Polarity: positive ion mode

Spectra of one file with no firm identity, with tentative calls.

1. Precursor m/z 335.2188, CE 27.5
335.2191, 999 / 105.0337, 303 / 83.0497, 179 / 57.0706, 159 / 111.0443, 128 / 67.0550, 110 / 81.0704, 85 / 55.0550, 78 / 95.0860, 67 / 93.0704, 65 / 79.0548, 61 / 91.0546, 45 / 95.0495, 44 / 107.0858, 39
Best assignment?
Low-mass fragments fit 111.0443 C6H7O2+, 107.0858 C8H11+, 95.0860 C7H11+, 95.0495 C6H7O+, 93.0704 C7H9+, 91.0546 C7H7+, 83.0497 C5H7O+, 81.0704 C6H9+. No formula scored well. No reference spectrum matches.

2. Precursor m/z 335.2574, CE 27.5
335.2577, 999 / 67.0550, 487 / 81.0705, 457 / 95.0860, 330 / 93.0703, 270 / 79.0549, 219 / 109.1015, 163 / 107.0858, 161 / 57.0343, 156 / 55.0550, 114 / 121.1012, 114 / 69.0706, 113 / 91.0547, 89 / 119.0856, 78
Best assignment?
Tentatively the lipid MG 18:3 (C21H36O4, [M+H-H2O]+). Confidence 0.60.
Assigned peaks: 55.0550 C4H7+; 57.0343 C3H5O+; 67.0550 C5H7+; 69.0706 C5H9+; 79.0549 C6H7+; 81.0705 C6H9+; 91.0547 C7H7+; 93.0703 C7H9+; 95.0860 C7H11+; 107.0858 C8H11+; 109.1015 C8H13+; 119.0856 C9H11+; 121.1012 C9H13+; 335.2577 precursor

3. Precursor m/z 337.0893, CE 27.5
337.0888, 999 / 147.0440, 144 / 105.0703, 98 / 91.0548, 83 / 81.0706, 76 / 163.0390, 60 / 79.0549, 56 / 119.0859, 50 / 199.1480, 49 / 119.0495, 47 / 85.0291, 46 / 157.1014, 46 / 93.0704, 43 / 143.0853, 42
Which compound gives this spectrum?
Tentative composition C14H18NaO8+. Confidence 0.57.
Assigned peaks: 79.0549 C6H7+; 81.0706 C6H9+; 85.0291 C4H5O2+; 91.0548 C7H7+; 93.0704 C7H9+; 105.0703 C8H9+; 119.0495 C8H7O+; 119.0859 C9H11+; 143.0853 C11H11+; 147.0440 C9H7O2+; 157.1014 C12H13+; 163.0390 C9H7O3+; 337.0888 precursor

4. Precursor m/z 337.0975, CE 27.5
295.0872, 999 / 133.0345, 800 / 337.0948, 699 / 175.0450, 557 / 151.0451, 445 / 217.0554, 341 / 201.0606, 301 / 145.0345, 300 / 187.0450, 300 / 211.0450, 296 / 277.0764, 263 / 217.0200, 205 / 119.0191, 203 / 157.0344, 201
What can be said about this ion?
Neutral losses: C2H2O to 295.0872, C2H4O2 to 277.0764, C6H10O5 to 175.0450, C6H12O6 to 157.0344. No formula scored well. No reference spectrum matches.

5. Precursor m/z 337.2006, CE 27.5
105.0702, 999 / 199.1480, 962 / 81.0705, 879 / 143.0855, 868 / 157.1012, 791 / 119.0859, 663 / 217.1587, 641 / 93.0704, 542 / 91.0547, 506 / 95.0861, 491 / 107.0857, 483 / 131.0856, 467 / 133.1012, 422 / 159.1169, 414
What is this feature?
C19H29O5+; most likely C19H28O5 as [M+H]+. No structure assigned. Confidence 0.71.
Assigned peaks: 81.0705 C6H9+; 91.0547 C7H7+; 93.0704 C7H9+; 95.0861 C7H11+; 105.0702 C8H9+; 107.0857 C8H11+; 119.0859 C9H11+; 131.0856 C10H11+; 133.1012 C10H13+; 143.0855 C11H11+; 157.1012 C12H13+; 159.1169 C12H15+; 199.1480 C15H19+; 217.1587 C15H21O+

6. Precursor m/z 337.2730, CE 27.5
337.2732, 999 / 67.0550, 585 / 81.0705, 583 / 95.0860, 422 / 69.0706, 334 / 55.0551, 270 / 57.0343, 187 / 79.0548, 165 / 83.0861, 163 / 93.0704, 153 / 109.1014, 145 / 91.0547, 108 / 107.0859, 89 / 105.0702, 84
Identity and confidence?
Likely the lipid MG 18:2 (C21H38O4, [M+H-H2O]+). Confidence 0.70.
Assigned peaks: 55.0551 C4H7+; 57.0343 C3H5O+; 67.0550 C5H7+; 69.0706 C5H9+; 79.0548 C6H7+; 81.0705 C6H9+; 83.0861 C6H11+; 91.0547 C7H7+; 93.0704 C7H9+; 95.0860 C7H11+; 105.0702 C8H9+; 107.0859 C8H11+; 109.1014 C8H13+; 337.2732 precursor

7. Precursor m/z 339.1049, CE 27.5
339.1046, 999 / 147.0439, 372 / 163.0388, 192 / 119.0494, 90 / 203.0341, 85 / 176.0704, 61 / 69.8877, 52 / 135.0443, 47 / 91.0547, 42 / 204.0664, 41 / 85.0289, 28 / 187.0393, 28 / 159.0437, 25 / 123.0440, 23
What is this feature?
Tentative composition C14H20NaO8+. Confidence 0.57.
Assigned peaks: 85.0289 C4H5O2+; 91.0547 C7H7+; 119.0494 C8H7O+; 123.0440 C7H7O2+; 135.0443 C8H7O2+; 147.0439 C9H7O2+; 159.0437 C10H7O2+; 163.0388 C9H7O3+; 187.0393 C11H7O3+; 203.0341 C11H7O4+; 339.1046 precursor

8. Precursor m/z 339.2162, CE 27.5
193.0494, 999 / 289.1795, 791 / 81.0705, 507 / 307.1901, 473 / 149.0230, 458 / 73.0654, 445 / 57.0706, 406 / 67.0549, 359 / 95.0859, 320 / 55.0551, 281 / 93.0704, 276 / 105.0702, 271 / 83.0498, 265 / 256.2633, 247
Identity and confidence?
Neutral losses: CH4O to 307.1901. Low-mass fragments fit 105.0702 C8H9+, 95.0859 C7H11+, 93.0704 C7H9+, 81.0705 C6H9+, 73.0654 C4H9O+. No formula scored well. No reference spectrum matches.

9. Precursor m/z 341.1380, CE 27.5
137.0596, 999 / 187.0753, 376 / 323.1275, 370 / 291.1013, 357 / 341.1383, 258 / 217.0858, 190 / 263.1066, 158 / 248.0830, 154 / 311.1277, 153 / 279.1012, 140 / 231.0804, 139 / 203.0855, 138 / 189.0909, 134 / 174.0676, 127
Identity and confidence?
Likely pinoresinol, COc1cc(C2OCC3C(c4ccc(O)c(OC)c4)OCC23)ccc1O (C20H22O6, [M+H-H2O]+). Confidence 0.71.
Structure candidates for C20H22O6 [M+H-H2O]+, most likely first: pinoresinol, COc1cc(C2OCC3C(c4ccc(O)c(OC)c4)OCC23)ccc1O (71%); COc1cc(C2c3cc(O)c(OC)cc3CC3C(O)OCC23)ccc1O (8%); COc1cc(C2c3cc(O)c(OC)cc3C(O)C3COCC23)ccc1O (7%); other (14%)
Assigned peaks: 137.0596 C8H9O2+; 174.0676 C11H10O2+•; 187.0753 C12H11O2+; 189.0909 C12H13O2+; 203.0855 C16H11+; 217.0858 C13H13O3+; 231.0804 C17H11O+; 248.0830 C17H12O2+•; 263.1066 C18H15O2+; 279.1012 C18H15O3+; 291.1013 C19H15O3+; 311.1277 C19H19O4+; 323.1275 C20H19O4+; 341.1383 precursor

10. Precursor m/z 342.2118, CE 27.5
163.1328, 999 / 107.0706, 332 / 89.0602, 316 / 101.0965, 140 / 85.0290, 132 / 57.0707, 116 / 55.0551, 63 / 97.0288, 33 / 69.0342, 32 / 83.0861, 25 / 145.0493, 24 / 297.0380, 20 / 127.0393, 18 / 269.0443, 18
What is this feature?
[M+NH4]+ of C14H28O8; probably CCCCOCCOCCOC1OC(CO)C(O)C(O)C1O or a near isomer. Confidence 0.74.
Structure candidates for C14H28O8 [M+NH4]+, most likely first: CCCCOCCOCCOC1OC(CO)C(O)C(O)C1O (74%); other (26%)
Assigned peaks: 55.0551 C4H7+; 57.0707 C4H9+; 85.0290 C4H5O2+; 89.0602 C4H9O2+; 101.0965 C6H13O+; 107.0706 C4H11O3+; 163.1328 C8H19O3+

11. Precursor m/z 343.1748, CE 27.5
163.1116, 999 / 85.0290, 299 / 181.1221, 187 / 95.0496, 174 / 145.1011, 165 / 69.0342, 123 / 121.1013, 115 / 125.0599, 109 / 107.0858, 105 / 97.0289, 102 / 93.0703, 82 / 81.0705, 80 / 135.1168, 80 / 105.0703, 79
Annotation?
C17H27O7+; most likely C17H26O7 as [M+H]+. No structure assigned. Confidence 0.75.
Structure candidates for C17H26O7 [M+H]+, most likely first: Jasmolone glucoside, CCC=CCC1=C(C)C(OC2OC(CO)C(O)C(O)C2O)CC1=O (13%); other (87%)
Assigned peaks: 69.0342 C4H5O+; 81.0705 C6H9+; 85.0290 C4H5O2+; 93.0703 C7H9+; 95.0496 C6H7O+; 97.0289 C5H5O2+; 105.0703 C8H9+; 107.0858 C8H11+; 121.1013 C9H13+; 125.0599 C7H9O2+; 135.1168 C10H15+; 145.1011 C11H13+; 163.1116 C11H15O+; 181.1221 C11H17O2+

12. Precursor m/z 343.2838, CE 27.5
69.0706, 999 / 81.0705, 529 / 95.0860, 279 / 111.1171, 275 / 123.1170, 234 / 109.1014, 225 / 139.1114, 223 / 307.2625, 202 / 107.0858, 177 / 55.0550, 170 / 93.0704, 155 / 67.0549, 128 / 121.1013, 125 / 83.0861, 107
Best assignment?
C20H39O4+; most likely C20H38O4 as [M+H]+. No structure assigned. Confidence 0.76.
Assigned peaks: 55.0550 C4H7+; 67.0549 C5H7+; 69.0706 C5H9+; 81.0705 C6H9+; 83.0861 C6H11+; 93.0704 C7H9+; 95.0860 C7H11+; 107.0858 C8H11+; 109.1014 C8H13+; 111.1171 C8H15+; 121.1013 C9H13+; 123.1170 C9H15+; 139.1114 C9H15O+; 307.2625 C20H35O2+

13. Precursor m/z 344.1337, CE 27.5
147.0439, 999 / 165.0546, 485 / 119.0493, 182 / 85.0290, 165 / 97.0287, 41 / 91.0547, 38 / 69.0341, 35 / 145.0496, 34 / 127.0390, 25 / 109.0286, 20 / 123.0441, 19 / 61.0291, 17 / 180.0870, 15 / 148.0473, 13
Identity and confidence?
Tentatively Coumaroyl Hexoside, O=C(C=Cc1ccc(O)cc1)OC1OC(CO)C(O)C(O)C1O or a related isomer (C15H18O8, [M+NH4]+). Confidence 0.55.
Structure candidates for C15H18O8 [M+NH4]+, most likely first: Coumaroyl Hexoside, O=C(C=Cc1ccc(O)cc1)OC1OC(CO)C(O)C(O)C1O (55%); O=C(C=Cc1ccccc1O)OC1OC(CO)C(O)C(O)C1O (5%); O=C(C=Cc1ccc(O)cc1)OCC1OC(O)C(O)C(O)C1O (4%); O=C(O)C=Cc1ccc(OC2OC(CO)C(O)C(O)C2O)cc1 (4%); other (32%)
Assigned peaks: 85.0290 C4H5O2+; 97.0287 C5H5O2+; 119.0493 C8H7O+; 147.0439 C9H7O2+; 165.0546 C9H9O3+

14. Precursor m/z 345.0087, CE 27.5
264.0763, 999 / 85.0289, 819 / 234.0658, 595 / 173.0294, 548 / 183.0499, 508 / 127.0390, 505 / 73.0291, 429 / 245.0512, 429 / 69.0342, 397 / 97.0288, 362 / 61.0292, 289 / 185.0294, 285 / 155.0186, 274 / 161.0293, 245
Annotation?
Low-mass fragments fit 127.0390 C6H7O3+, 97.0288 C5H5O2+, 85.0289 C4H5O2+. No formula scored well. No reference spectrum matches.

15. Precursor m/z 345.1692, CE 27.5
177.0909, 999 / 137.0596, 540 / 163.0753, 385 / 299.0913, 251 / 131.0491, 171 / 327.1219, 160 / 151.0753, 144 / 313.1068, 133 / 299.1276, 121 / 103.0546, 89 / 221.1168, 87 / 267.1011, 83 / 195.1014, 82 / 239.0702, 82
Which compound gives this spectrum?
C20H25O5+; most likely C20H24O5 as [M+H]+. No structure assigned. Confidence 0.88.
Assigned peaks: 103.0546 C8H7+; 131.0491 C9H7O+; 137.0596 C8H9O2+; 151.0753 C9H11O2+; 163.0753 C10H11O2+; 177.0909 C11H13O2+; 195.1014 C11H15O3+; 221.1168 C13H17O3+; 267.1011 C17H15O3+; 299.1276 C18H19O4+

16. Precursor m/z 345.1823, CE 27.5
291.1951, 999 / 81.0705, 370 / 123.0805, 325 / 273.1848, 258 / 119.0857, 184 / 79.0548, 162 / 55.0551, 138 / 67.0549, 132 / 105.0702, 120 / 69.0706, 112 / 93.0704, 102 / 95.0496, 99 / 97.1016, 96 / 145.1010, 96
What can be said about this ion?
Low-mass fragments fit 145.1010 C11H13+, 123.0805 C8H11O+, 119.0857 C9H11+, 105.0702 C8H9+, 97.1016 C7H13+, 95.0496 C6H7O+, 93.0704 C7H9+, 81.0705 C6H9+, 79.0548 C6H7+. Formula candidates: C18H30ClO4+, score 0.09. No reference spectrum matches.

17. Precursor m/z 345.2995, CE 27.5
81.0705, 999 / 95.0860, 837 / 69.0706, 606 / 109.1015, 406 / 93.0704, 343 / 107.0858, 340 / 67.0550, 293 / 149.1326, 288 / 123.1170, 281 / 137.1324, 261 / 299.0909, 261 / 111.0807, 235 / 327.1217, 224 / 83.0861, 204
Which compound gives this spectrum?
C20H41O4+; most likely C20H40O4 as [M+H]+. No structure assigned. Confidence 0.84.
Assigned peaks: 67.0550 C5H7+; 69.0706 C5H9+; 81.0705 C6H9+; 83.0861 C6H11+; 93.0704 C7H9+; 95.0860 C7H11+; 107.0858 C8H11+; 109.1015 C8H13+; 111.0807 C7H11O+; 123.1170 C9H15+; 137.1324 C10H17+; 149.1326 C11H17+

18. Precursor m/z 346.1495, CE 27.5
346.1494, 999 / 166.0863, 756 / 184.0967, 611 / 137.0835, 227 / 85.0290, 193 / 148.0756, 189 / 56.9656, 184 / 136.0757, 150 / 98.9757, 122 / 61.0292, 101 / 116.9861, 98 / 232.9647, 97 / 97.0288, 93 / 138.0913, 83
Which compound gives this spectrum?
C15H24NO8+; most likely C15H23NO8 as [M+H]+. No structure assigned. Confidence 0.83.
Assigned peaks: 61.0292 C2H5O2+; 85.0290 C4H5O2+; 97.0288 C5H5O2+; 136.0757 C8H10NO+; 137.0835 C8H11NO+•; 138.0913 C8H12NO+; 148.0756 C9H10NO+; 166.0863 C9H12NO2+; 184.0967 C9H14NO3+; 346.1494 precursor

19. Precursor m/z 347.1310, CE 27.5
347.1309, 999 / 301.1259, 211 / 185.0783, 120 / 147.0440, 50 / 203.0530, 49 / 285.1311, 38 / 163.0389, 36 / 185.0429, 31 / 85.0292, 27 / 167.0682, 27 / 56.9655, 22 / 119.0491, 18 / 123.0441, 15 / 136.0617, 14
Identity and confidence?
Tentative composition C13H24NaO9+. Confidence 0.80.
Structure candidates for C13H24O9 [M+Na]+, most likely first: CC1OC(CO)C(OC2OC(CO)C(O)C(O)C2O)CC1O (7%); CCC(O)(C(=O)OC)C(C)OC1OC(CO)C(O)C(O)C1O (7%); COC(=O)CC(CC(C)O)OC1OC(CO)C(O)C(O)C1O (3%); other (83%)
Assigned peaks: 85.0292 C4H5O2+; 119.0491 C8H7O+; 123.0441 C7H7O2+; 147.0440 C9H7O2+; 163.0389 C9H7O3+; 167.0682 C7H12NaO3+; 185.0429 C6H10NaO5+; 185.0783 C7H14NaO4+; 203.0530 C6H12NaO6+; 285.1311 C12H22NaO6+; 301.1259 C12H22NaO7+; 347.1309 precursor

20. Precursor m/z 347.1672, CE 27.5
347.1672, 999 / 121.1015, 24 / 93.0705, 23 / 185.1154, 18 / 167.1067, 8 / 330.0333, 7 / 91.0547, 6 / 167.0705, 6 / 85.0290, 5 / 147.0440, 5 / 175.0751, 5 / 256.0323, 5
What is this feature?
Neutral losses: C6H10O5 to 185.1154. Low-mass fragments fit 167.0705 C9H11O3+, 121.1015 C9H13+, 93.0705 C7H9+, 91.0547 C7H7+, 85.0290 C4H5O2+. Possible markers: 91.0547 (benzyl or tropylium). Formula candidates: C14H28NaO8+, score 0.44. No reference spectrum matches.

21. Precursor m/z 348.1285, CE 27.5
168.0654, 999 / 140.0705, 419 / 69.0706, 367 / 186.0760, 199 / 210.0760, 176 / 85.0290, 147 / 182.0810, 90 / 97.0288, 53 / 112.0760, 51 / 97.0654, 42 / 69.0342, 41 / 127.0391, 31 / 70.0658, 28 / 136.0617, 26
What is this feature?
C14H22NO9+; most likely C14H21NO9 as [M+H]+. No structure assigned. Confidence 0.86.
Assigned peaks: 69.0342 C4H5O+; 69.0706 C5H9+; 85.0290 C4H5O2+; 97.0288 C5H5O2+; 97.0654 C6H9O+; 112.0760 C6H10NO+; 140.0705 C7H10NO2+; 168.0654 C8H10NO3+; 182.0810 C9H12NO3+; 186.0760 C8H12NO4+; 210.0760 C10H12NO4+

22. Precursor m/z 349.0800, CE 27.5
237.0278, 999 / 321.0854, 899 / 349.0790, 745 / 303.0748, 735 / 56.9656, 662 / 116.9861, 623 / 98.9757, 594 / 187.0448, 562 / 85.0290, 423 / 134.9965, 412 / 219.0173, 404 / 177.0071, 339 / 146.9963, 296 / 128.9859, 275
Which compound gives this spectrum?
Neutral losses: CO to 321.0854, CH2O2 to 303.0748. Low-mass fragments fit 85.0290 C4H5O2+. No formula scored well. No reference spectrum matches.

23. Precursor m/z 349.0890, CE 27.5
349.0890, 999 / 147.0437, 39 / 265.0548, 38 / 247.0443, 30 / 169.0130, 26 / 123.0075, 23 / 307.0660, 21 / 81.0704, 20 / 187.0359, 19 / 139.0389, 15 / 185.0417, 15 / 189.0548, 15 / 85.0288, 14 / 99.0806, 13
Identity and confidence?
Neutral losses: C6H10O5 to 187.0359. Low-mass fragments fit 139.0389 C7H7O3+, 99.0806 C6H11O+, 85.0288 C4H5O2+, 81.0704 C6H9+. No formula scored well. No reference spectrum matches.

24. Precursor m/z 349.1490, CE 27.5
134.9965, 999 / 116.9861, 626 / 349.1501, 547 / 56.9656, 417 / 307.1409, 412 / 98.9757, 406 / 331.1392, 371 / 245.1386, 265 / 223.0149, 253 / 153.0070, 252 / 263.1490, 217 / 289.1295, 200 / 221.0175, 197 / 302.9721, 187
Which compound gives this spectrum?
Neutral losses: H2O to 331.1392, C2H4O2 to 289.1295, C3H2O3 to 263.1490. No formula scored well. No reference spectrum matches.

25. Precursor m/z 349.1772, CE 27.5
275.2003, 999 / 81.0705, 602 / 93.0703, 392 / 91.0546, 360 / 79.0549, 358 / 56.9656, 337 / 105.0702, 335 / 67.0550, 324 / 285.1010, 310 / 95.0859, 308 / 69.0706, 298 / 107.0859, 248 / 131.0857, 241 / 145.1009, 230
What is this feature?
Low-mass fragments fit 145.1009 C11H13+, 131.0857 C10H11+, 107.0859 C8H11+, 105.0702 C8H9+, 95.0859 C7H11+, 93.0703 C7H9+, 91.0546 C7H7+, 81.0705 C6H9+. Possible markers: 91.0546 (benzyl or tropylium). Formula candidates: C18H30KO4+, score 0.12. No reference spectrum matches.

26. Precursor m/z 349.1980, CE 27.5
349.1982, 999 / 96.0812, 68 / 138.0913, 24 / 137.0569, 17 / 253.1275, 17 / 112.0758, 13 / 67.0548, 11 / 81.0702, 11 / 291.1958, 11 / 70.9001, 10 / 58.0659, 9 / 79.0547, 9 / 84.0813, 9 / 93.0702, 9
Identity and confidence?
Low-mass fragments fit 138.0913 C8H12NO+, 112.0758 C6H10NO+, 96.0812 C6H10N+, 93.0702 C7H9+, 84.0813 C5H10N+, 81.0702 C6H9+, 79.0547 C6H7+, 67.0548 C5H7+. No formula scored well. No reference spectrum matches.

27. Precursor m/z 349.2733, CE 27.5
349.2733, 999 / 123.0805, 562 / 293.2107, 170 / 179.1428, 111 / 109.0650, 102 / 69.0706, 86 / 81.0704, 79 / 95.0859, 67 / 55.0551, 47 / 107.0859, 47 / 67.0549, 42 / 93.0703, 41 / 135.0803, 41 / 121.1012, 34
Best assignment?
Tentatively 12,15-Epoxy-13,14-dimethyleicosa-10,12,14-trienoic acid, CCCCCc1oc(C=CCCCCCCCCC(=O)O)c(C)c1C or a related isomer (C22H36O3, [M+H]+). Confidence 0.52.
Structure candidates for C22H36O3 [M+H]+, most likely first: 12,15-Epoxy-13,14-dimethyleicosa-10,12,14-trienoic acid, CCCCCc1oc(C=CCCCCCCCCC(=O)O)c(C)c1C (52%); other (48%)
Assigned peaks: 55.0551 C4H7+; 67.0549 C5H7+; 69.0706 C5H9+; 81.0704 C6H9+; 93.0703 C7H9+; 95.0859 C7H11+; 107.0859 C8H11+; 109.0650 C7H9O+; 121.1012 C9H13+; 123.0805 C8H11O+; 135.0803 C9H11O+; 179.1428 C12H19O+; 293.2107 C18H29O3+; 349.2733 precursor

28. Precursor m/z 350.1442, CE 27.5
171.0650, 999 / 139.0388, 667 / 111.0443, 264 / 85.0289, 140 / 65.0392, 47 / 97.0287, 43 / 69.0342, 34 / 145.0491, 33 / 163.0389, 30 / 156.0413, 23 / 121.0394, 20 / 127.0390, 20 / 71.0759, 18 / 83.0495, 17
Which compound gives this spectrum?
Tentatively COc1ccc(O)c(OC2OC(CO)C(O)C(O)C2O)c1OC or a related isomer (C14H20O9, [M+NH4]+). Confidence 0.51.
Structure candidates for C14H20O9 [M+NH4]+, most likely first: Koaburaside, COc1cc(OC2OC(CO)C(O)C(O)C2O)cc(OC)c1O (23%); Leonuriside A, COc1cc(O)cc(OC)c1OC1OC(CO)C(O)C(O)C1O (10%); COc1ccc(O)c(OC2OC(CO)C(O)C(O)C2O)c1OC (5%); other (62%)
Assigned peaks: 65.0392 C5H5+; 85.0289 C4H5O2+; 97.0287 C5H5O2+; 111.0443 C6H7O2+; 139.0388 C7H7O3+; 171.0650 C8H11O4+

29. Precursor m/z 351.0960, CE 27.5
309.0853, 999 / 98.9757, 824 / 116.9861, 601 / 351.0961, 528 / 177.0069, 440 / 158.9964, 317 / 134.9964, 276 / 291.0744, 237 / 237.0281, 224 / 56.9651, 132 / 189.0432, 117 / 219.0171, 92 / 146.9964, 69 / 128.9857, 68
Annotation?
Probably not a sample metabolite as such: calcium adduct ion, CaC12H23O9+. Confidence 0.72.
